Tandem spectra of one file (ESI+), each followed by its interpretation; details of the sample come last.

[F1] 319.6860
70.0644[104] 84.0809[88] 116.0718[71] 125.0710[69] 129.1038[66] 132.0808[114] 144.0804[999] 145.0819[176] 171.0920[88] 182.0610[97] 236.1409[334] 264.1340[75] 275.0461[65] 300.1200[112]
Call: Low-mass fragments fit 84.0809 C5H10N+, 70.0644 C4H8N+. Formula: undetermined. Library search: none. It comes off at 195 s.

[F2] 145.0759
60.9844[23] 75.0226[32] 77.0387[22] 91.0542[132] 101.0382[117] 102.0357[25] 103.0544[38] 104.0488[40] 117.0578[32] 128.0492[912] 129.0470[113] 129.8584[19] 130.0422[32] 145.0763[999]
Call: Tentatively 4-Aminoquinoline, Nc1ccnc2ccccc12 (C9H8N2, [M+H]+). Class: Quinolines and derivatives. It comes off at 188 s.
Ranked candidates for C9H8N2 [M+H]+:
4-Aminoquinoline, Nc1ccnc2ccccc12 0.58
2-aminoquinoline, Nc1ccc2ccccc2n1 0.15
none of these 0.27
Annotated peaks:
145.0763 precursor
128.0492 C9H6N+ (NH3 lost)
104.0488 C7H6N+ (C2H3N lost)
103.0544 C8H7+ (CH2N2 lost)
101.0382 C8H5+ (CH4N2 lost)
91.0542 C7H7+ (C2H2N2 lost)

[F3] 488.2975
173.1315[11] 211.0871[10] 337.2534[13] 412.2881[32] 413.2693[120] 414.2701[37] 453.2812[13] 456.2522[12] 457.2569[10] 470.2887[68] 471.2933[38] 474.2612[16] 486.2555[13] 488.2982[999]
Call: Tentatively glycocholic acid, CC(CCC(=O)NCC(=O)O)C1CCC2C3C(O)CC4CC(O)CCC4(C)C3CC(O)C12C or a related isomer (C26H43NO6, [M+Na]+). It comes off at 284 s.

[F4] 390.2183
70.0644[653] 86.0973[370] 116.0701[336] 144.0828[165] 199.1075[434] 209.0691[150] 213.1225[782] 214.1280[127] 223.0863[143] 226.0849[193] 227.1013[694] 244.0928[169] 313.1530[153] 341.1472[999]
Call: Low-mass fragments fit 116.0701 C5H10NO2+, 70.0644 C4H8N+. Often a marker: 70.0644 (proline immonium); isomers are possible. Formula: undetermined. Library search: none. It comes off at 189 s.

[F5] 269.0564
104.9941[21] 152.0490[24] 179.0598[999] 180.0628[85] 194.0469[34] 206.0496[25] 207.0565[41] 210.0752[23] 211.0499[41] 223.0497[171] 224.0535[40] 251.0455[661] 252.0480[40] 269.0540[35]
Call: Likely Phenazine-1,6-dicarboxylic acid, O=C(O)c1cccc2nc3c(C(=O)O)cccc3nc12 (C14H8N2O4, [M+H]+). Class: Diazanaphthalenes. It comes off at 224 s.
Ranked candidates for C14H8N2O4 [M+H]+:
Phenazine-1,6-dicarboxylic acid, O=C(O)c1cccc2nc3c(C(=O)O)cccc3nc12 0.79
none of these 0.21
Annotated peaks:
269.0540 precursor
223.0497 C13H7N2O2+ (CH2O2 lost)
211.0499 C12H7N2O2+ (C2H2O2 lost)
179.0598 C12H7N2+ (C2H2O4 lost)

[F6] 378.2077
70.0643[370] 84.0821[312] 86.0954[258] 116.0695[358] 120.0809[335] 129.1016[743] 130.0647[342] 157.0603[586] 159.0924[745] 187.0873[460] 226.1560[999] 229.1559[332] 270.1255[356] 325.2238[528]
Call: Low-mass fragments fit 157.0603 C6H9N2O3+, 130.0647 C9H8N+, 120.0809 C8H10N+. Often a marker: 130.0647 (indole methylene), 120.0809 (phenylalanine immonium); isomers are possible. Formula: undetermined. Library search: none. It comes off at 187 s.

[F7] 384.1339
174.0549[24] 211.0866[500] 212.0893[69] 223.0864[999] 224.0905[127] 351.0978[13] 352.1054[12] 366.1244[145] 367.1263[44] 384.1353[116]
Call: Tentative composition C23H18N3O3+. A better scan would help confirm this. It comes off at 230 s.
Annotated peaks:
384.1353 precursor
366.1244 C23H16N3O2+ (H2O lost)
223.0864 C14H11N2O+
211.0866 C13H11N2O+

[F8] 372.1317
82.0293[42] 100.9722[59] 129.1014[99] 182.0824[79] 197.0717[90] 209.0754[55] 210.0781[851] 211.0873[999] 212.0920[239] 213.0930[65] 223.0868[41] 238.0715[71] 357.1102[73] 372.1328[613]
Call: Tentative composition C20H17F3N3O+. A better scan would help confirm this. It comes off at 200 s.

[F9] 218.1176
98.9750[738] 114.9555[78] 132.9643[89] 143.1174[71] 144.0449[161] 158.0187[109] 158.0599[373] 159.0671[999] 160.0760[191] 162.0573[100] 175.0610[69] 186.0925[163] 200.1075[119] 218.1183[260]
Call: Likely formula C13H15NO2 ([M+H]+, ion C13H16NO2+). A better scan would help confirm this. It comes off at 236 s.
Ranked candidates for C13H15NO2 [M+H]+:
2-butyl-1-hydroxyquinolin-4-one, CCCCc1cc(=O)c2ccccc2n1O 0.13
CC(C)Cc1cc(=O)c2ccccc2n1O (in silico) 0.05
none of these 0.82
Annotated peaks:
218.1183 precursor
200.1075 C13H14NO+ (H2O lost)
160.0760 C10H10NO+ (C3H6O lost)
159.0671 C10H9NO+•
158.0599 C10H8NO+ (C3H8O lost)
144.0449 C9H6NO+ (C4H10O lost)

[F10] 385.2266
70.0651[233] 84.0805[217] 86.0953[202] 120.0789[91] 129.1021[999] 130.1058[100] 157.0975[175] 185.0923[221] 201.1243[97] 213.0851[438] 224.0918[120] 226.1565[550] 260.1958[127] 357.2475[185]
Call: Low-mass fragments fit 129.1021 C6H13N2O+, 84.0805 C5H10N+, 70.0651 C4H8N+. Often a marker: 84.0805 (lysine or pipecolate immonium), 70.0651 (proline immonium); isomers are possible. Formula: undetermined. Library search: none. It comes off at 183 s.

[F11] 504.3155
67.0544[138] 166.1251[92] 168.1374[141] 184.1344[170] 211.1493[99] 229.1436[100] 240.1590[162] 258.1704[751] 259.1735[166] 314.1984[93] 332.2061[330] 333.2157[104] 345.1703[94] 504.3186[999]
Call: Low-mass fragments fit 67.0544 C5H7+. Formula: undetermined. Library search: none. It comes off at 278 s.

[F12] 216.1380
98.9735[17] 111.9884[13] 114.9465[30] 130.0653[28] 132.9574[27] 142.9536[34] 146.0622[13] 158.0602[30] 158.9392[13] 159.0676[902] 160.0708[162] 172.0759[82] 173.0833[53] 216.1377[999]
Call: Tentatively Pseudane V, CCCCCc1cc(=O)c2ccccc2[nH]1 (C14H17NO, [M+H]+). Class: Quinolines and derivatives. A better scan would help confirm this. It comes off at 263 s.
Ranked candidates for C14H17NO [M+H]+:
Pseudane V, CCCCCc1cc(=O)c2ccccc2[nH]1 0.55
2-isopentylquinoline-4-one, CC(C)CCc1cc(=O)c2ccccc2[nH]1 0.07
none of these 0.38
Annotated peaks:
216.1377 precursor
172.0759 C11H10NO+ (C3H8 lost)
159.0676 C10H9NO+•

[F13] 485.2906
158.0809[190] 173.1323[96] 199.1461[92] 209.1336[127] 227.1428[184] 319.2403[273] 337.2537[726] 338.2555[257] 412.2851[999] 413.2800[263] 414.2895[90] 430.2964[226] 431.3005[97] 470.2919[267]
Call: Tentative composition C29H41O6+. The call may need more than this one scan. It comes off at 286 s.

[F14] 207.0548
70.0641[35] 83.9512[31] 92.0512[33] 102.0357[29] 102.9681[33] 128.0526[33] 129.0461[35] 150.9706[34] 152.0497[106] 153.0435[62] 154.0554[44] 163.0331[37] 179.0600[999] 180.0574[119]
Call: The ion is C13H7N2O+. A better scan would help confirm this. It comes off at 268 s.
Ranked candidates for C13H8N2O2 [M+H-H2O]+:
phenazine-1-carboxylic acid, O=C(O)c1cccc2nc3ccccc3nc12 0.30
none of these 0.70
Annotated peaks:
179.0600 C12H7N2+ (CO lost)
152.0497 C11H6N+ (C2HNO lost)

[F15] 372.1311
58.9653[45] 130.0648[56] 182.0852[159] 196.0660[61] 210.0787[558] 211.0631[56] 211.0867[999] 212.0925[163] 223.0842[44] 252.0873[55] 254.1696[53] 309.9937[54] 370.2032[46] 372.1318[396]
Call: Likely formula C20H16F3N3O ([M+H]+, ion C20H17F3N3O+). A better scan would help confirm this. It comes off at 233 s.
Ranked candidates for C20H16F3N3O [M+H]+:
O=C(Nc1cccc(C(F)(F)F)c1)c1ccccc1NCc1ccncc1 0.29
none of these 0.71
Annotated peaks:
372.1318 precursor
211.0867 C13H11N2O+
210.0787 C13H10N2O+•
182.0852 C9H11FN2O+•
130.0648 C9H8N+

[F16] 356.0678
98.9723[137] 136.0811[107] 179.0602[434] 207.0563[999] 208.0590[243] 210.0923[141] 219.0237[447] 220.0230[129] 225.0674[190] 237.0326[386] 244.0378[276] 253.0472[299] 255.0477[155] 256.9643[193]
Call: Formula: undetermined. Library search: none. It comes off at 262 s.

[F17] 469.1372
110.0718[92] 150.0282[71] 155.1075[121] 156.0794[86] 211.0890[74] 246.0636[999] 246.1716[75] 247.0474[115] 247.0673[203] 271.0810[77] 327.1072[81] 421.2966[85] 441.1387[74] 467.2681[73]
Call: Likely phenazine-1-carboxamide, NC(=O)c1cccc2nc3ccccc3nc12 (C13H9N3O, [2M+Na]+). Another ion of the same compound would help confirm this. It comes off at 243 s.
Annotated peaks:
247.0474 C13H8N2NaO2+
246.0636 C13H9N3NaO+
156.0794 C11H10N+
110.0718 C5H8N3+

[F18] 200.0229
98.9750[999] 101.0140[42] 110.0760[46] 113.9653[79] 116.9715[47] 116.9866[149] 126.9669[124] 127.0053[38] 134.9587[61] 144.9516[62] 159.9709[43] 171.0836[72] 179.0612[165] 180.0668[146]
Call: Likely inorganic or metal-containing ion. It comes off at 267 s.

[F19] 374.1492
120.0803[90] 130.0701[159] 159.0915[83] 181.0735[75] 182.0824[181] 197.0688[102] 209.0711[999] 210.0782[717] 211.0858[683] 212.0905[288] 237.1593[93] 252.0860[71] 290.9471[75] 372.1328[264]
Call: Tentative composition C22H20N3O3+. It comes off at 221 s.
Annotated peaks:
211.0858 C13H11N2O+
210.0782 C13H10N2O+•
209.0711 C13H9N2O+
159.0915 C10H11N2+
120.0803 C8H10N+

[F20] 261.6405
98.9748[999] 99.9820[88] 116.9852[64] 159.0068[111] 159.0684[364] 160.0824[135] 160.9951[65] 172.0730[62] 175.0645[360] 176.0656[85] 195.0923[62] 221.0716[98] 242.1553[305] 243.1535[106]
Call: Likely inorganic or metal-containing ion. A better scan would help confirm this. It comes off at 285 s.

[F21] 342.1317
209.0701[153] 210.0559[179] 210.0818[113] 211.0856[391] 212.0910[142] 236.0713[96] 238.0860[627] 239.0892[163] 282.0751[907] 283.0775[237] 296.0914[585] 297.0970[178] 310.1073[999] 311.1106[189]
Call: Likely formula C19H19NO5 ([M+H]+, ion C19H20NO5+). A better scan would help confirm this. It comes off at 196 s.
Ranked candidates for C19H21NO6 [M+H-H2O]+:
Oxodipine, CCOC(=O)C1=C(C)NC(C)=C(C(=O)OC)C1c1cccc2c1OCO2 0.19
none of these 0.81
Annotated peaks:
310.1073 C18H16NO4+ (CH4O lost)
296.0914 C17H14NO4+ (C2H6O lost)
282.0751 C16H12NO4+ (C3H8O lost)
238.0860 C15H12NO2+

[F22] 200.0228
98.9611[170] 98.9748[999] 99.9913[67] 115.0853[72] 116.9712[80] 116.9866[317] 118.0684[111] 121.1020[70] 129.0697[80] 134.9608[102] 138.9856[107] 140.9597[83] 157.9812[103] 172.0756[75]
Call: Likely inorganic or metal-containing ion. A better scan would help confirm this. It comes off at 197 s.

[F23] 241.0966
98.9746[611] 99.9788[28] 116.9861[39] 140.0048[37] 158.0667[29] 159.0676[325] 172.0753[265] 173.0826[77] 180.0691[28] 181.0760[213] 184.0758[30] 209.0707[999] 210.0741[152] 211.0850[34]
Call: Tentative composition C14H13N2O2+. It comes off at 291 s.
Ranked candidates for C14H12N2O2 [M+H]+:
methyl 5,10-dihydrophenazine-1-carboxylate, COC(=O)c1cccc2c1Nc1ccccc1N2 0.06
methyl (E)-2-cyano-3-(1-methylindol-3-yl)prop-2-enoate, COC(=O)C(C#N)=Cc1cn(C)c2ccccc12 0.04
none of these 0.90
Annotated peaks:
209.0707 C13H9N2O+ (CH4O lost)
181.0760 C12H9N2+ (C2H4O2 lost)
172.0753 C11H10NO+ (C3H3NO lost)
159.0676 C10H9NO+•

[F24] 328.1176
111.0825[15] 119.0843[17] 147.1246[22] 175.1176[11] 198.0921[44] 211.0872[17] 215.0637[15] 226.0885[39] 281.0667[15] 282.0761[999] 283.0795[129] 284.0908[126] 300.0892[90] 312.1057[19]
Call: The ion is C18H18NO5+. A better scan would help confirm this. It comes off at 276 s.
Annotated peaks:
284.0908 C16H14NO4+ (C2H4O lost)
282.0761 C16H12NO4+ (C2H6O lost)

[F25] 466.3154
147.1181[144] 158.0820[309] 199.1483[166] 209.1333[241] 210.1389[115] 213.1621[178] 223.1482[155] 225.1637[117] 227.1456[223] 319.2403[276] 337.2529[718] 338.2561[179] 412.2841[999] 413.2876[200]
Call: Likely glycocholic acid, CC(CCC(=O)NCC(=O)O)C1CCC2C3C(O)CC4CC(O)CCC4(C)C3CC(O)C12C (C26H43NO6, [M+H]+). It comes off at 277 s.
Ranked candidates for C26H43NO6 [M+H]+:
glycocholic acid, CC(CCC(=O)NCC(=O)O)C1CCC2C3C(O)CC4CC(O)CCC4(C)C3CC(O)C12C 0.87
none of these 0.13
Annotated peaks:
412.2841 C26H38NO3+ (3 H2O lost)
337.2529 C24H33O+
319.2403 C24H31+
225.1637 C17H21+
223.1482 C17H19+
199.1483 C15H19+

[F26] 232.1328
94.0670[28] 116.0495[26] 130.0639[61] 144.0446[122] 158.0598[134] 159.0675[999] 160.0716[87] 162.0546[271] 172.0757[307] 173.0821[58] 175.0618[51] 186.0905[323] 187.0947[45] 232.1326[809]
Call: Tentatively 1-hydroxy-2-pentylquinolin-4-one, CCCCCc1cc(=O)c2ccccc2n1O (C14H17NO2, [M+H]+). Class: Quinolines and derivatives. It comes off at 271 s.
Ranked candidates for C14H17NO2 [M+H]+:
1-hydroxy-2-pentylquinolin-4-one, CCCCCc1cc(=O)c2ccccc2n1O 0.59
none of these 0.41
Annotated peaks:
232.1326 precursor
186.0905 C12H12NO+ (C2H6O lost)
172.0757 C11H10NO+ (C3H8O lost)
162.0546 C9H8NO2+ (C5H10 lost)
159.0675 C10H9NO+•
158.0598 C10H8NO+ (C4H10O lost)
144.0446 C9H6NO+ (C5H12O lost)
130.0639 C9H8N+

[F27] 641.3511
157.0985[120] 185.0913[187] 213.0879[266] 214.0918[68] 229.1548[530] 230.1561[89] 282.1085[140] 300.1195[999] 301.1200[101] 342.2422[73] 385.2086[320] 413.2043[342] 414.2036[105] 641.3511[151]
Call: Likely formula C29H48N6O10 ([M+H]+, ion C29H49N6O10+). It comes off at 194 s.
Annotated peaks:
641.3511 precursor
414.2036 C24H30O6+•
413.2043 C20H31NO8+•
342.2422 C22H32NO2+
282.1085 C12H16N3O5+
229.1548 C11H21N2O3+
213.0879 C10H9N6+
185.0913 C8H13N2O3+

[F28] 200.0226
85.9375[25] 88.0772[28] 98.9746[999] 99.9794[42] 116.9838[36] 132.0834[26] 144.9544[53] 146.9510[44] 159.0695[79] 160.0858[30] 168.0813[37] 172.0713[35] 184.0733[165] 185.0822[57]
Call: Likely calcium adduct ion: CaC6H10NO4+. It comes off at 217 s.

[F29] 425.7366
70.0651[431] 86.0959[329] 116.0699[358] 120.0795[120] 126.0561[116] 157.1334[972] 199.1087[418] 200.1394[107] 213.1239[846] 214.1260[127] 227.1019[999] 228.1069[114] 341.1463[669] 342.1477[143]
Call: Low-mass fragments fit 157.1334 C8H17N2O+, 116.0699 C5H10NO2+, 86.0959 C5H12N+, 70.0651 C4H8N+. Often a marker: 86.0959 (leucine or isoleucine immonium), 70.0651 (proline immonium); isomers are possible. Formula: undetermined. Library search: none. It comes off at 188 s.

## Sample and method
Source: Pseudomonas aeruginosa
Mass spectrometer: impact
Setting: static 24-well plate, 37 C
Porcine gastric mucin % w/v: 1
Strain: PAO1
Time: 72 h
Medium: ASMDM artificial sputum medium
Dataset: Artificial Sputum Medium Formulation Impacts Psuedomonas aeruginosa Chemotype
Keywords: artificial sputum medium, ASM, Biofilm
